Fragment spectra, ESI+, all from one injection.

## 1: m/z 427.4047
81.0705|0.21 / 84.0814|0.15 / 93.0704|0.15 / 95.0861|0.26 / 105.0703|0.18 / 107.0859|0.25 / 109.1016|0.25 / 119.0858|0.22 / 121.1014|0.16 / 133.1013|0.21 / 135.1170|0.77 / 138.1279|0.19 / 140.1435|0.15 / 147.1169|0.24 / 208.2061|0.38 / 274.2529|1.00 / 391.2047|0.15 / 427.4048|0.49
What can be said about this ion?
Ion C29H51N2+, likely [M+H]+ of C29H50N2; structure open. Confidence 0.77. Observed at 8.3 min.
Peak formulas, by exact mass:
  m/z 81.0705 C6H9+
  m/z 84.0814 C5H10N+
  m/z 93.0704 C7H9+
  m/z 95.0861 C7H11+
  m/z 105.0703 C8H9+
  m/z 107.0859 C8H11+
  m/z 109.1016 C8H13+
  m/z 119.0858 C9H11+
  m/z 121.1014 C9H13+
  m/z 135.1170 C10H15+
  m/z 138.1279 C9H16N+
  m/z 140.1435 C9H18N+
  m/z 147.1169 C11H15+
  m/z 208.2061 C14H26N+
  m/z 274.2529 C19H32N+
  m/z 427.4048 C29H51N2+ precursor

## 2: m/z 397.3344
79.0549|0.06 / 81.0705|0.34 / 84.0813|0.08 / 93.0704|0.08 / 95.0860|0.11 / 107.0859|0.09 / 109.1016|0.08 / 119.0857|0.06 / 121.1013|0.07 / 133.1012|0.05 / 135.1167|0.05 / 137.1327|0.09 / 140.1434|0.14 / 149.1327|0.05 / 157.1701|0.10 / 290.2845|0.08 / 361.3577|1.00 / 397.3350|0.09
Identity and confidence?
Losses from the precursor: HCl to 361.3577. Low-mass fragments fit 157.1701 C9H21N2+, 140.1434 C9H18N+, 137.1327 C10H17+, 121.1013 C9H13+, 119.0857 C9H11+, 109.1016 C8H13+, 107.0859 C8H11+, 95.0860 C7H11+, 93.0704 C7H9+, 84.0813 C5H10N+, 81.0705 C6H9+, 79.0549 C6H7+. Observed at 8.3 min.

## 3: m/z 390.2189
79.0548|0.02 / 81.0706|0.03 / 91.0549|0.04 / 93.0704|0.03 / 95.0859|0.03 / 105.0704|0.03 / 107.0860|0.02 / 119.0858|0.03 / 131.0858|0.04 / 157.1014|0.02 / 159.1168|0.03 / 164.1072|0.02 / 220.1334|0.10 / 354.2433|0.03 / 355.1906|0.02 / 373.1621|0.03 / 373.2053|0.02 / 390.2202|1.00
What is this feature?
Losses from the precursor: HCl to 354.2433. Low-mass fragments fit 164.1072 C10H14NO+, 157.1014 C12H13+, 131.0858 C10H11+, 119.0858 C9H11+, 107.0860 C8H11+, 105.0704 C8H9+, 95.0859 C7H11+, 93.0704 C7H9+, 91.0549 C7H7+, 81.0706 C6H9+, 79.0548 C6H7+. Observed at 8.5 min.

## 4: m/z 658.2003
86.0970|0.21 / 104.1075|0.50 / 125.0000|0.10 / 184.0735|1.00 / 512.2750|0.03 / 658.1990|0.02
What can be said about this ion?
Low-mass fragments fit 104.1075 C5H14NO+, 86.0970 C5H12N+. Observed at 8.6 min.

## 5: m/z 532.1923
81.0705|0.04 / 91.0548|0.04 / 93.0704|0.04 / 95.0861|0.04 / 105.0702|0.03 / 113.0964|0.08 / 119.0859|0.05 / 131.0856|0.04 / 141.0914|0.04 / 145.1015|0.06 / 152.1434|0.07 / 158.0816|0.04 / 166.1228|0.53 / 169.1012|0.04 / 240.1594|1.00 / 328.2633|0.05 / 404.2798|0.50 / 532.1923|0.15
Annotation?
Low-mass fragments fit 166.1228 C10H16NO+, 152.1434 C10H18N+, 119.0859 C9H11+, 113.0964 C7H13O+. Observed at 8.6 min.

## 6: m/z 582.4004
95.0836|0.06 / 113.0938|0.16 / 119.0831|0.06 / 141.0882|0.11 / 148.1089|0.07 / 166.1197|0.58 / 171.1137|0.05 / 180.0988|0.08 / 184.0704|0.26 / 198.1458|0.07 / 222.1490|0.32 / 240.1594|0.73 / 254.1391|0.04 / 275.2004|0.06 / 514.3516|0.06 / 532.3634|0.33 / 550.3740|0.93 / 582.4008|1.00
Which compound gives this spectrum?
Tentative composition C32H56NO8+. Confidence 0.89. Observed at 8.8 min.
Peak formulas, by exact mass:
  m/z 222.1490 C13H20NO2+
  m/z 240.1594 C13H22NO3+
  m/z 254.1391 C13H20NO4+
  m/z 275.2004 C18H27O2+
  m/z 532.3634 C31H50NO6+ (loss of CH6O2)
  m/z 550.3740 C31H52NO7+ (loss of CH4O)
  m/z 582.4008 C32H56NO8+ precursor

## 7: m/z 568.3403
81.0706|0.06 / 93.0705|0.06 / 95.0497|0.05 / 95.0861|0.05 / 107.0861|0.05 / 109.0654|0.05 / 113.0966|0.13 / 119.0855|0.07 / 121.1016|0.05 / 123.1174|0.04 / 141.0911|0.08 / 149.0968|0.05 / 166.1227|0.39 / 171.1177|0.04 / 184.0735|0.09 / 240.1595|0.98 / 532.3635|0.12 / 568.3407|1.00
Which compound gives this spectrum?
Tentative formulas, best first: C30H51NO7P+, score 0.55. If right, neutral C30H50NO7P, [M+H]+. Assuming C30H51NO7P+: main product ions: 240.1595 C13H22NO3+, 184.0735 C5H15NO4P+, 171.1177 C13H15+, 166.1227 C10H16NO+, 149.0968 C10H13O+, 141.0911 C8H13O2+, 123.1174 C9H15+, 121.1016 C9H13+, 119.0855 C9H11+, 113.0966 C7H13O+, 109.0654 C7H9O+, 107.0861 C8H11+, 95.0861 C7H11+, 95.0497 C6H7O+, 93.0705 C7H9+, 81.0706 C6H9+. Observed at 9.3 min.

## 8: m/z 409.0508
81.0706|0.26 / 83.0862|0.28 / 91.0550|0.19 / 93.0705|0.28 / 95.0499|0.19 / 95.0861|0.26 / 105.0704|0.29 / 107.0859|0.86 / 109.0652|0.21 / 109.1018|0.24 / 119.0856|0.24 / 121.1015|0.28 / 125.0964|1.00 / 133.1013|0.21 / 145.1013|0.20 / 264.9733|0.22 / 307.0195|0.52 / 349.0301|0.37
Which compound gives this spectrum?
Losses from the precursor: C2H4O2 to 349.0301. Low-mass fragments fit 125.0964 C8H13O+, 121.1015 C9H13+, 119.0856 C9H11+, 109.1018 C8H13+, 109.0652 C7H9O+, 107.0859 C8H11+, 105.0704 C8H9+, 95.0861 C7H11+, 95.0499 C6H7O+, 93.0705 C7H9+, 91.0550 C7H7+, 83.0862 C6H11+, 81.0706 C6H9+. Tentative formulas, best first: C12H19NaO12P+, score 0.27; C19H18ClO6S+, score 0.09. Observed at 9.5 min.

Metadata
Source given for the study: environmental samples
Mass spectrometer: Q Exactive
Preparation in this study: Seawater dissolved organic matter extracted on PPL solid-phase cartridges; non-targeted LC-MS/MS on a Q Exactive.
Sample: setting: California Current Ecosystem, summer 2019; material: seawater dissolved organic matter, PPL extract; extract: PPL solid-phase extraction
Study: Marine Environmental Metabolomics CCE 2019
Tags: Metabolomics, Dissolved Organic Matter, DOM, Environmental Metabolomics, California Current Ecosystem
